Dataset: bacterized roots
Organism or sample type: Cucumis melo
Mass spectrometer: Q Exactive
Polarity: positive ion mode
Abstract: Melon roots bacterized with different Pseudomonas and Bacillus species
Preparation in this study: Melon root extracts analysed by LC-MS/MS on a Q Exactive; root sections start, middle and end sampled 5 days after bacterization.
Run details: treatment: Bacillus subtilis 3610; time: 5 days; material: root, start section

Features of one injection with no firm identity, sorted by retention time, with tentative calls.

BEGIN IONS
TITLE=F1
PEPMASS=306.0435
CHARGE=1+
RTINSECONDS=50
88.0213 8 C3H6NS+
143.9913 14 C3H7NNaS2+
159.0916 6
160.0758 50
185.0421 92
289.1180 7
306.0431 100 C9H17NNaO5S2+ precursor
END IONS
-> [M+Na]+ of C9H17NO5S2, probably CN(C)C(=S)SC1OC(CO)C(O)C(O)C1O. Estimated probability 0.73.
Structure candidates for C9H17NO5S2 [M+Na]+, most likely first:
CN(C)C(=S)SC1OC(CO)C(O)C(O)C1O, p=0.73
something else, p=0.27

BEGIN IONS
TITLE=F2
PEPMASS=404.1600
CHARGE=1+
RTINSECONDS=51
75.0266 100 C3H7S+
85.0286 44 C4H5O2+
93.0368 40 C3H9OS+
97.0285 46 C5H5O2+
105.0699 55 C8H9+
115.0390 32 C5H7O3+
122.0965 42
127.0388 24 C6H7O3+
133.0494 27 C5H9O4+
145.0499 36 C6H9O4+
END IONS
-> Best ion formula, uncertain: C14H30NO10S+. Estimated probability 0.75.

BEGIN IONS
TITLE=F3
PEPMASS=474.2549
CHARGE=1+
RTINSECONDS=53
89.0598 14 C4H9O2+
97.0283 5 C5H5O2+
135.1016 100 C6H15O3+
345.1309 5
474.2547 52 C19H40NO12+ precursor
END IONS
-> Best ion formula, uncertain: C19H40NO12+. Estimated probability 0.63.

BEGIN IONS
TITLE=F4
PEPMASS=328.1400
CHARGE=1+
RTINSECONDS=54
89.0599 15 C4H9O2+
103.0755 14 C5H11O2+
120.0807 15 C8H10N+
135.1015 100 C6H15O3+
166.0862 33 C9H12NO2+
264.1224 32 C14H18NO4+ (CH2O2 + H2O lost)
282.1332 14 C14H20NO5+ (CH2O2 lost)
292.1175 36 C15H18NO5+ (2 H2O lost)
310.1276 68 C15H20NO6+ (H2O lost)
328.1385 14 C15H22NO7+ precursor
END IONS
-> Tentatively O=CC(NC(Cc1ccccc1)C(=O)O)C(O)C(O)C(O)CO (C15H21NO7, [M+H]+). Class: Carboxylic acids and derivatives. Estimated probability 0.62.
Structure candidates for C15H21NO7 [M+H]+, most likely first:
O=CC(NC(Cc1ccccc1)C(=O)O)C(O)C(O)C(O)CO, p=0.62
NC(Cc1ccccc1)C(=O)OCC(O)C(O)C(O)C(O)C=O, p=0.08
NC(Cc1ccccc1)C(=O)OC(C=O)C(O)C(O)C(O)CO, p=0.03
something else, p=0.27

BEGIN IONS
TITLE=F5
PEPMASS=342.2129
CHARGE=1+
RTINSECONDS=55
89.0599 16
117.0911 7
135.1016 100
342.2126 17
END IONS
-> Formula candidates: C14H32NO8+ 0.68. The first would be C14H28O8 as [M+NH4]+. Under C14H32NO8+: main product ions: 135.1016 C6H15O3+, 117.0911 C6H13O2+, 89.0599 C4H9O2+.

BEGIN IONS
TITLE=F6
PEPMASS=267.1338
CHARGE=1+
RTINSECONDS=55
84.0445 21 C4H6NO+
107.0492 46 C7H7O+
121.0648 100 C8H9O+
130.0500 23 C5H8NO3+
138.0914 22 C8H12NO+
144.0657 21 C6H10NO3+
161.0922 7 C6H13N2O3+
199.0538 12
250.1072 23 C13H16NO4+ (NH3 lost)
267.1337 18 C13H19N2O4+ precursor
END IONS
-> Tentatively gamma-glutamyltyramine, NC(CCC(=O)NCCc1ccc(O)cc1)C(=O)O (C13H18N2O4, [M+H]+). Class: Carboxylic acids and derivatives. Estimated probability 0.69.
Structure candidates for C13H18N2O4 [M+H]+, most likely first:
gamma-glutamyltyramine, NC(CCC(=O)NCCc1ccc(O)cc1)C(=O)O, p=0.69
NC(=O)CCC(NCCc1ccc(O)cc1)C(=O)O, p=0.03
something else, p=0.28

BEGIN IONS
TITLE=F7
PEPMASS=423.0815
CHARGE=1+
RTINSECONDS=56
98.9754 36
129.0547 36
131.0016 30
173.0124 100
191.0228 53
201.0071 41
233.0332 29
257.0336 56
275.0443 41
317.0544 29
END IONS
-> Likely metal adduct ion. Estimated probability 0.66.

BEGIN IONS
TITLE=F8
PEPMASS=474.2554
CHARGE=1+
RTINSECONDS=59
85.0287 4
89.0598 12 C4H9O2+
97.0285 6 C5H5O2+
135.1017 100 C6H15O3+
145.0496 3
345.1306 7
474.2551 51 C19H40NO12+ precursor
END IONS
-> Best ion formula, uncertain: C19H40NO12+. Estimated probability 0.63.

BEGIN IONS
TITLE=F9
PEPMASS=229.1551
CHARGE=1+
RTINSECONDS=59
86.0966 55 C5H12N+
116.0707 100 C5H10NO2+
183.1129 5 C9H15N2O2+ (C2H6O lost)
229.1552 13 C11H21N2O3+ precursor
END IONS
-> [M+H]+ of C11H20N2O3; a weak lead is H-Ile-Pro-OH, CCC(C)C(N)C(=O)N1CCCC1C(=O)O or something close to it. Estimated probability 0.51.
Structure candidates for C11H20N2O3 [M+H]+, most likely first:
H-Ile-Pro-OH, CCC(C)C(N)C(=O)N1CCCC1C(=O)O, p=0.18
Leucylproline, CC(C)CC(N)C(=O)N1CCCC1C(=O)O, p=0.14
something else, p=0.68

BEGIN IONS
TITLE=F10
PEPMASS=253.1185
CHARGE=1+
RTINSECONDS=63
84.0445 13 C4H6NO+
106.0652 10 C7H8N+
107.0493 100 C7H7O+
114.0550 6 C5H8NO2+
124.0759 12 C7H10NO+
130.0500 29 C5H8NO3+
147.0765 9 C5H11N2O3+
208.0970 5 C11H14NO3+ (CH3NO lost)
236.0919 4 C12H14NO4+ (NH3 lost)
253.1182 8 C12H17N2O4+ precursor
END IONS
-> [M+H]+ of C12H16N2O4; a weak lead is NC(CCC(=O)NCc1ccccc1O)C(=O)O or something close to it. Class: Carboxylic acids and derivatives. Estimated probability 0.51.
Structure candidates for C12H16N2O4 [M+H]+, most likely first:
NC(CCC(=O)NCc1ccc(O)cc1)C(=O)O, p=0.30
NC(CCC(=O)NCc1ccccc1O)C(=O)O, p=0.07
something else, p=0.63

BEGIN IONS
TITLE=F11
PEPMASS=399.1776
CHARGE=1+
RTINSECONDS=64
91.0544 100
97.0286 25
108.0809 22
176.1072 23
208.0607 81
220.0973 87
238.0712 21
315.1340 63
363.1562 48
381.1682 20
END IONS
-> Likely metal adduct ion. Estimated probability 0.61.

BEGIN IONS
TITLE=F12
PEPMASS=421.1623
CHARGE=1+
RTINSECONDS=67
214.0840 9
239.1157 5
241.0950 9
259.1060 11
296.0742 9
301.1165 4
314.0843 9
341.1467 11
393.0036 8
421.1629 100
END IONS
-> Formula candidates: C20H25N2O8+ 0.17.

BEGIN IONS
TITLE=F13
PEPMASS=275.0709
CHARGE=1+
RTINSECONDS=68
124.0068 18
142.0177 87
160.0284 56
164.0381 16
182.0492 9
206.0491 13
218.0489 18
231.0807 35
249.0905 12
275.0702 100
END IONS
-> Likely calcium adduct ion: CaC12H15N2O3+. Estimated probability 0.83.

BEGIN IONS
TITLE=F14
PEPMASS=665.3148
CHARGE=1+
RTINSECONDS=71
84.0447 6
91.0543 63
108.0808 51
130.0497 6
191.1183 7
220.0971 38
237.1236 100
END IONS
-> Formula candidates: C29H49N2O15+ 0.22. Low-mass fragments fit 130.0497 C5H8NO3+, 108.0808 C7H10N+, 91.0543 C7H7+, 84.0447 C4H6NO+. Possible markers: 91.0543 (benzyl or tropylium).

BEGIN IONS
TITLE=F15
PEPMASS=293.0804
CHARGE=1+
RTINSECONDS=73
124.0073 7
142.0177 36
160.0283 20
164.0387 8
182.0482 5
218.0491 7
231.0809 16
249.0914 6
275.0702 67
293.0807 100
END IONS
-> Likely calcium adduct ion: CaC12H17N2O4+. Estimated probability 0.71.

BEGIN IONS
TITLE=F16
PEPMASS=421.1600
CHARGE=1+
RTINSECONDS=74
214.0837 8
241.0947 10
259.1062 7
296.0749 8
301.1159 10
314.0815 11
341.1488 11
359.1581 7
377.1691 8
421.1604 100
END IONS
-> Precursor loses CO2 to 377.1691, C6H10O5 to 259.1062.

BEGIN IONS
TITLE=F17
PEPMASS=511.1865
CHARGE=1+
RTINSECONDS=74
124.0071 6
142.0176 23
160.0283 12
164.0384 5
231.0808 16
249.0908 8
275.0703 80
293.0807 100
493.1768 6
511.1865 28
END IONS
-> Formula candidates: C28H32O7P+ 0.48; C27H33ClNaO6+ 0.22.

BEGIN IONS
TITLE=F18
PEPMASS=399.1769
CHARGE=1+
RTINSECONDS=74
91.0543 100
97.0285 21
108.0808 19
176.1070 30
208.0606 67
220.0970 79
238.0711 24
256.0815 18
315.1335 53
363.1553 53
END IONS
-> Likely metal adduct ion. Estimated probability 0.61.

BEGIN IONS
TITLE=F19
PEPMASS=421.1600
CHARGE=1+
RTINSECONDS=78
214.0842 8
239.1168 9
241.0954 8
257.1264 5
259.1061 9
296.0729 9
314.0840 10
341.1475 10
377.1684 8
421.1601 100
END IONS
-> Precursor loses C6H10O5 to 259.1061, C6H12O6 to 241.0954.

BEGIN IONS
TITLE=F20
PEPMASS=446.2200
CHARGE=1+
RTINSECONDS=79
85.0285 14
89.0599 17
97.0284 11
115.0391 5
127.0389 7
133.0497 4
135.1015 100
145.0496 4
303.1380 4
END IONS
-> Formula candidates: C21H36NO7S+ 0.32. Low-mass fragments fit 135.1015 C6H15O3+, 127.0389 C6H7O3+, 97.0284 C5H5O2+, 89.0599 C4H9O2+, 85.0285 C4H5O2+. Possible markers: 89.0599 (polyethylene glycol unit).

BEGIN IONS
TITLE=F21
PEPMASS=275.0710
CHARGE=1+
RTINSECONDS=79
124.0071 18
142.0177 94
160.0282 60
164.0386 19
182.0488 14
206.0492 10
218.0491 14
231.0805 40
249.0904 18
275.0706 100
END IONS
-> Likely calcium adduct ion: CaC12H15N2O3+. Estimated probability 0.83.

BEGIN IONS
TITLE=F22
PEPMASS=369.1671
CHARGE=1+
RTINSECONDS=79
81.0338 40 C5H5O+
91.0543 100 C7H7+
107.0493 33 C7H7O+
108.0809 30 C7H10N+
130.0499 51 C5H8NO3+
162.0552 16 C9H8NO2+
164.0701 15 C9H10NO2+
208.0606 83 C10H10NO4+
220.0968 77 C12H14NO3+
315.1346 23 C17H19N2O4+ (3 H2O lost)
END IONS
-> Ion C17H25N2O7+, likely [M+H]+ of C17H24N2O7; structure open. Estimated probability 0.83.

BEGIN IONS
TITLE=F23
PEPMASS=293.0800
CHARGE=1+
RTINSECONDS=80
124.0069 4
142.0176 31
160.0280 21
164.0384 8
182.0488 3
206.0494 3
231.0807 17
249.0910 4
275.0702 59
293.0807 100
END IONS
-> Likely calcium adduct ion: CaC12H17N2O4+. Estimated probability 0.71.

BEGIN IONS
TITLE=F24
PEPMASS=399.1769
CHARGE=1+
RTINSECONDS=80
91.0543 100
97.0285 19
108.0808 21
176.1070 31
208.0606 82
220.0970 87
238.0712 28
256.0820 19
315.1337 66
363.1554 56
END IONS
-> Likely metal adduct ion. Estimated probability 0.61.

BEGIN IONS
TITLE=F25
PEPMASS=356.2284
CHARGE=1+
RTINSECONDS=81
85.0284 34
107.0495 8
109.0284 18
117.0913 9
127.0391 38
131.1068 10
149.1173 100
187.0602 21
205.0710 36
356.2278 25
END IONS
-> Low-mass fragments fit 149.1173 C7H17O3+, 131.1068 C7H15O2+, 127.0391 C6H7O3+, 117.0913 C6H13O2+, 109.0284 C6H5O2+, 107.0495 C7H7O+, 85.0284 C4H5O2+.

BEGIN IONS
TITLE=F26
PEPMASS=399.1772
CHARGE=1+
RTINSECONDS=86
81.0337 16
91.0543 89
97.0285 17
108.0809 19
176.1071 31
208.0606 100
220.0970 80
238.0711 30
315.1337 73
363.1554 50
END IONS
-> Likely metal adduct ion. Estimated probability 0.61.

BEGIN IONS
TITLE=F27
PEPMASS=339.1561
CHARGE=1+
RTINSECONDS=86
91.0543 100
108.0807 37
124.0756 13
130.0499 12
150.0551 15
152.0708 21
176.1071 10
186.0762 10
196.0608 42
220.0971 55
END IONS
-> Formula candidates: C16H23N2O6+ 0.22. Low-mass fragments fit 152.0708 C8H10NO2+, 130.0499 C5H8NO3+, 124.0756 C7H10NO+, 108.0807 C7H10N+, 91.0543 C7H7+. Possible markers: 91.0543 (benzyl or tropylium).

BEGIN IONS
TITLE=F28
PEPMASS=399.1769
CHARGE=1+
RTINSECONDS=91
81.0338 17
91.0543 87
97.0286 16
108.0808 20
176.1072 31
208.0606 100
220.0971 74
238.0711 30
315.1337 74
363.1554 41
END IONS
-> Likely metal adduct ion. Estimated probability 0.61.

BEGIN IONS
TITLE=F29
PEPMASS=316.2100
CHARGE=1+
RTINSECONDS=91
84.0809 4 C5H10N+
85.0650 5 C5H9O+
86.0964 3
99.0442 4 C5H7O2+
102.0912 4 C5H12NO+
115.0394 4 C5H7O3+
159.0653 22 C7H11O4+
176.0920 22 C7H14NO4+
216.1233 87 C10H18NO4+
316.2120 100 C16H30NO5+ precursor
END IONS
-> Tentatively COC(=O)CCC(=O)OCCN1C(C)(C)CC(O)CC1(C)C (C16H29NO5, [M+H]+). Estimated probability 0.66.
Structure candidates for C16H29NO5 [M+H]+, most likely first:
COC(=O)CCC(=O)OCCN1C(C)(C)CC(O)CC1(C)C, p=0.66
C=C(CC(=O)OC)OOCCN1C(C)(C)CC(O)CC1(C)C, p=0.06
COC(=O)CCC(=O)OCCN1C(C)(C)CCC(O)C1(C)C, p=0.03
something else, p=0.25

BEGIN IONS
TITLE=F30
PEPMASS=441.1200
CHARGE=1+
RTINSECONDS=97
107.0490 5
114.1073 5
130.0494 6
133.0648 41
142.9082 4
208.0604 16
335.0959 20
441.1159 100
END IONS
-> Formula candidates: C24H17N4O5+ 0.27. Low-mass fragments fit 130.0494 C5H8NO3+.

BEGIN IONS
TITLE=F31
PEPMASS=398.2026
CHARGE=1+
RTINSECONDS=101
85.0286 100 C4H5O2+
97.0285 72 C5H5O2+
109.0286 13 C6H5O2+
115.0390 47 C5H7O3+
127.0390 55 C6H7O3+
133.0496 45 C5H9O4+
145.0496 86 C6H9O4+
163.0601 23 C6H11O5+
195.1020 12 C11H15O3+
259.0813 19
END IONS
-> [M+NH4]+ of C16H28O10; a weak lead is C=C(C)CCOC1OC(COC2OCC(O)C(O)C2O)C(O)C(O)C1O or something close to it. Estimated probability 0.52.
Structure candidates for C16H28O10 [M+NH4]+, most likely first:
C=C(C)CCOC1OC(COC2OCC(O)C(O)C2O)C(O)C(O)C1O, p=0.08
C=C(C)CCOC1OC(COC2OC(CO)C(O)C2O)C(O)C(O)C1O, p=0.05
CCC=CCOC1OC(COC2OCC(O)C(O)C2O)C(O)C(O)C1O, p=0.05
something else, p=0.82

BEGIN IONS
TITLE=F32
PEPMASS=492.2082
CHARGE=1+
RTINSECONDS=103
85.0286 7 C4H5O2+
87.0442 11 C4H7O2+
97.0285 15 C5H5O2+
103.0543 11 C8H7+
115.0391 20 C5H7O3+
131.0492 100 C9H7O+
133.0495 15 C5H9O4+
150.0764 5 C5H12NO4+
163.0755 47 C10H11O2+
END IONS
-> [M+NH4]+ of C21H30O12; a weak lead is COc1cc(C=CCO)ccc1OC1OC(COC2OCC(O)(CO)C2O)C(O)C(O)C1O or something close to it. Estimated probability 0.52.
Structure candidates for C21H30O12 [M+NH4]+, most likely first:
COc1cc(C=CCO)ccc1OC1OC(CO)C(O)C(OC2OCC(O)(CO)C2O)C1O, p=0.06
COc1cc(C=CCOC2OC(COC3OCC(O)(CO)C3O)C(O)C(O)C2O)ccc1O, p=0.04
COc1cc(C=CCO)ccc1OC1OC(COC2OCC(O)(CO)C2O)C(O)C(O)C1O, p=0.04
something else, p=0.86

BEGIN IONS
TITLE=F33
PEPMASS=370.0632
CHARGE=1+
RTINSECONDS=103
85.0286 12 C4H5O2+
87.0079 4
88.0217 40 C3H6NS+
97.0286 7 C5H5O2+
105.0182 4
109.0288 5 C6H5O2+
122.0093 100
127.0390 14 C6H7O3+
145.0497 4 C6H9O4+
159.0290 5
END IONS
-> Ion C12H20NO8S2+, likely [M+H]+ of C12H19NO8S2; structure open. Class: Organooxygen compounds. Estimated probability 0.90.
Structure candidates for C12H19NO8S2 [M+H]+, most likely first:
CN(C)C(=S)SC1OC(COC(=O)CC(=O)O)C(O)C(O)C1O (in silico), p=0.17
something else, p=0.83

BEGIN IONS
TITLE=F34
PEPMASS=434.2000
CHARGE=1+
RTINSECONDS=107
103.0544 9 C8H7+
131.0492 100 C9H7O+
137.0597 12 C8H9O2+
148.0518 7
151.0755 9 C9H11O2+
163.0755 96 C10H11O2+
166.0627 19 C9H10O3+•
181.0860 41 C10H13O3+
237.1124 16 C13H17O4+
255.1228 56 C13H19O5+
END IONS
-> [M+NH4]+ of C19H28O10; a weak lead is COc1cc(C=CCO)ccc1OC(CO)COC1OC(CO)C(O)C(O)C1O or something close to it. Estimated probability 0.52.
Structure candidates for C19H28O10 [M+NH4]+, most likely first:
COc1cc(C=CCO)ccc1OC(CO)COC1OC(CO)C(O)C(O)C1O, p=0.28
COc1cc(C=CCOC(CO)COC2OC(CO)C(O)C(O)C2O)ccc1O, p=0.13
something else, p=0.59
